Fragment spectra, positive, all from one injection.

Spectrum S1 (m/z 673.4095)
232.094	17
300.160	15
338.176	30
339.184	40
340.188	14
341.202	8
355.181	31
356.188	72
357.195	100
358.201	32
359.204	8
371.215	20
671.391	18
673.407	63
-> Tentative composition C40H58NaO7+. Another ion of the same compound would help confirm this. Some main peaks are unassigned, so the spectrum may be mixed. Retention time: 5.7 min.

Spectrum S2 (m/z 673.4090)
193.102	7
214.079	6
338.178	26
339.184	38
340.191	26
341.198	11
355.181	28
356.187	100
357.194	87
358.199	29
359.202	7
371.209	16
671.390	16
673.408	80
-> Tentative composition C40H58NaO7+. Another ion of the same compound would help confirm this. Retention time: 5.7 min.

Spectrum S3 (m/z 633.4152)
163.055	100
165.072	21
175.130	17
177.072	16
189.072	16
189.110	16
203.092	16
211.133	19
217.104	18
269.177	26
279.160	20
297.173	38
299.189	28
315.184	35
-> Tentative composition C40H57O6+. Another ion of the same compound would help confirm this. Some main peaks are unassigned, so the spectrum may be mixed. Retention time: 5.7 min.

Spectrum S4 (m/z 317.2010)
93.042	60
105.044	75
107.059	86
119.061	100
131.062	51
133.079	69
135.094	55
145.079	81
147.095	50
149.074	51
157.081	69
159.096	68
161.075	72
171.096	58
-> Small ions: 119.061 C7H7N2+, 105.044 C6H5N2+. Formula: undetermined. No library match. Retention time: 5.7 min.

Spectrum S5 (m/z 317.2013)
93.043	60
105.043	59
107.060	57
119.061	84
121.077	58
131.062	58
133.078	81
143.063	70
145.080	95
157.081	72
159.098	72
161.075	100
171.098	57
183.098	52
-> Small ions: 119.061 C7H7N2+. Formula: undetermined. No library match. Retention time: 5.8 min.

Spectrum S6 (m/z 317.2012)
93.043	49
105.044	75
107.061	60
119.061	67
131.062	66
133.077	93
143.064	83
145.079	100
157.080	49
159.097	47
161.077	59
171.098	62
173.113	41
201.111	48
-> Small ions: 107.061 C6H7N2+. Formula: undetermined. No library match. Retention time: 5.8 min.

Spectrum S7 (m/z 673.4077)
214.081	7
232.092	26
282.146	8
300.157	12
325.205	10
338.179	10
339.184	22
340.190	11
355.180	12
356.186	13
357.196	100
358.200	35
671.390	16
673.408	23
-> Tentative composition C40H58NaO7+. Another ion of the same compound would help confirm this. Some main peaks are unassigned, so the spectrum may be mixed. Retention time: 5.8 min.

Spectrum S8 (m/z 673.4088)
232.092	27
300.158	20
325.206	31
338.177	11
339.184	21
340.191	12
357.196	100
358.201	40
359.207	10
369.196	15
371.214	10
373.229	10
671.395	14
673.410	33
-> Tentative composition C40H58NaO7+. Another ion of the same compound would help confirm this. Some main peaks are unassigned, so the spectrum may be mixed. Retention time: 5.8 min.

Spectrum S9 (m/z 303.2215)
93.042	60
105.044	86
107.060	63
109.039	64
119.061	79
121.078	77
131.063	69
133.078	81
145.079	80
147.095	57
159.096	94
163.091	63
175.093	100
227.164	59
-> Formula: undetermined. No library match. Retention time: 5.9 min.

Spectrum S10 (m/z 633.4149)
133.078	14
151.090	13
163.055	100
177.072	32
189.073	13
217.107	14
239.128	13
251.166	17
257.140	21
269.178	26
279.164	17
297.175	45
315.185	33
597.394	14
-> Tentative composition C40H57O6+. Another ion of the same compound would help confirm this. Retention time: 5.9 min.

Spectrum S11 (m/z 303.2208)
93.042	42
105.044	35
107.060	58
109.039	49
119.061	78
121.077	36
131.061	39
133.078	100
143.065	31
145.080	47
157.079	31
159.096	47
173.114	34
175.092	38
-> Formula: undetermined. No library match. Retention time: 6.0 min.

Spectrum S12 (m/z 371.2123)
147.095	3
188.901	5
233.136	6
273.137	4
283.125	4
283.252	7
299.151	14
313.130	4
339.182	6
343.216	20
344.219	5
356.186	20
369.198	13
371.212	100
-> Tentative composition C25H27N2O+. Retention time: 6.0 min.

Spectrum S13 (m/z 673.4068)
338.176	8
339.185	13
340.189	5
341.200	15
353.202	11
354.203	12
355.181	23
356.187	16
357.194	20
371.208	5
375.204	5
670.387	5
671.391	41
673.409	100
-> Candidate ion formulas, none certain: C37H57N2O9+, score 0.16. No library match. Retention time: 6.1 min.

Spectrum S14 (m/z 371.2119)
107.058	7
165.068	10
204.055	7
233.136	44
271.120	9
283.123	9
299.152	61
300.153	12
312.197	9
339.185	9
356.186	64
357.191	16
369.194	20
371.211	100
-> Precursor loses CH4O to 339.185. Formula: undetermined. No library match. Retention time: 6.1 min.

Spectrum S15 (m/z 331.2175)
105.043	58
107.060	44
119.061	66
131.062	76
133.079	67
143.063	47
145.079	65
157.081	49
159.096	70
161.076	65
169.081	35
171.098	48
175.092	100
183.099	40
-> Small ions: 107.060 C6H7N2+. Formula: undetermined. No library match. Retention time: 6.3 min.

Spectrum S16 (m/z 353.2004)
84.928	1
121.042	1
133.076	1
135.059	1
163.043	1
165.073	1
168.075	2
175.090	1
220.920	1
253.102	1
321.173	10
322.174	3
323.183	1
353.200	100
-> Precursor loses CH4O to 321.173. Small ions: 133.076 C8H9N2+. Formula: undetermined. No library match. Retention time: 6.4 min.

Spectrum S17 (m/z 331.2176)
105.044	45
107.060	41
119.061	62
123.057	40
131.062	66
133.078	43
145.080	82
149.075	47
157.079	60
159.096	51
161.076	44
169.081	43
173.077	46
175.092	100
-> Small ions: 119.061 C7H7N2+, 107.060 C6H7N2+, 105.044 C6H5N2+. Formula: undetermined. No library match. Retention time: 6.4 min.

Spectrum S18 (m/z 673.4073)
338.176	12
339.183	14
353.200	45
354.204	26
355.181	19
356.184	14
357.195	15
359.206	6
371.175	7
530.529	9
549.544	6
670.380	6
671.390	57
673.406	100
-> Candidate ion formulas, none certain: C37H57N2O9+, score 0.12. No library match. Retention time: 6.4 min.

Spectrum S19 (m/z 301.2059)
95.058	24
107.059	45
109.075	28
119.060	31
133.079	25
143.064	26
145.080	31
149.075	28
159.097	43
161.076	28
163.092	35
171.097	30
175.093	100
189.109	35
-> Small ions: 109.075 C6H9N2+. Formula: undetermined. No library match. Retention time: 6.4 min.

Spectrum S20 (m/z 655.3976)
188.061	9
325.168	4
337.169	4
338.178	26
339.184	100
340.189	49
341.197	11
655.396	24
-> The ion is C40H56NaO6+. Retention time: 6.5 min.

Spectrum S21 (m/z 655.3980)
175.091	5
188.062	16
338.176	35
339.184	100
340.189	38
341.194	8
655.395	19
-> C40H56NaO6+; most likely C40H56O6 as [M+Na]+. No structure assigned. Retention time: 6.5 min.

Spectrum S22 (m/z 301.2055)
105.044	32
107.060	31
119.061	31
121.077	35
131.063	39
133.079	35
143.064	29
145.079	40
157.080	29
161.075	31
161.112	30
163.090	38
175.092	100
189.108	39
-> Formula: undetermined. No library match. Retention time: 6.5 min.

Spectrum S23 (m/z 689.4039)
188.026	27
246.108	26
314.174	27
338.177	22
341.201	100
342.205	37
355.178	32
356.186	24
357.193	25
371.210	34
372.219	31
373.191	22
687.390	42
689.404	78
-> Candidate ion formulas, none certain: C34H61N2O10S+, score 0.11. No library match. Retention time: 6.5 min.

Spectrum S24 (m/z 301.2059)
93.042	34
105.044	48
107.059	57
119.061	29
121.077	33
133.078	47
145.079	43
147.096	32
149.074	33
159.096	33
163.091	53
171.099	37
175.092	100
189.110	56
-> Formula: undetermined. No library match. Retention time: 6.5 min.

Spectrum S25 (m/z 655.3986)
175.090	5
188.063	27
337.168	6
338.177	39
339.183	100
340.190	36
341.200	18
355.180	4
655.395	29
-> Tentative composition C40H56NaO6+. This scan alone may not settle the call. Retention time: 6.5 min.

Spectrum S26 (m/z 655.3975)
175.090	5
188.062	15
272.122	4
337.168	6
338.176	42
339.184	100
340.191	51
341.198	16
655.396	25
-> The ion is C40H56NaO6+. Some main peaks are unassigned, so the spectrum may be mixed. Retention time: 6.5 min.

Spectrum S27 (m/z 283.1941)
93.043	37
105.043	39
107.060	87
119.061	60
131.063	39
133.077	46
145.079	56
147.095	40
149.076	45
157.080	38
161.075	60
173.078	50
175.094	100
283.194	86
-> Small ions: 107.060 C6H7N2+. Formula: undetermined. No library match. Retention time: 6.7 min.

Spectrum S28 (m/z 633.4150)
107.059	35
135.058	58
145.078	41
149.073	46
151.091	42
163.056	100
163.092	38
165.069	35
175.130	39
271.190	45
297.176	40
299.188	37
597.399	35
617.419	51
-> Tentative composition C40H57O6+. Another ion of the same compound would help confirm this. Some main peaks are unassigned, so the spectrum may be mixed. Retention time: 6.8 min.

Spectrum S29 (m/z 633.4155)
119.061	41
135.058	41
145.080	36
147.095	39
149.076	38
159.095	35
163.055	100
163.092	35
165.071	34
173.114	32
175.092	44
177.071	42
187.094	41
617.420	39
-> Tentative composition C40H57O6+. Another ion of the same compound would help confirm this. Some main peaks are unassigned, so the spectrum may be mixed. Retention time: 6.9 min.

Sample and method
Mass spectrometer: maXis
Sample metadata: extract: dichloromethane-methanol (1:1); run type: standard; method: C18 reverse phase, ESI positive, maXis
Title: Sarcophyton coral samples from Palau
Tags: coral
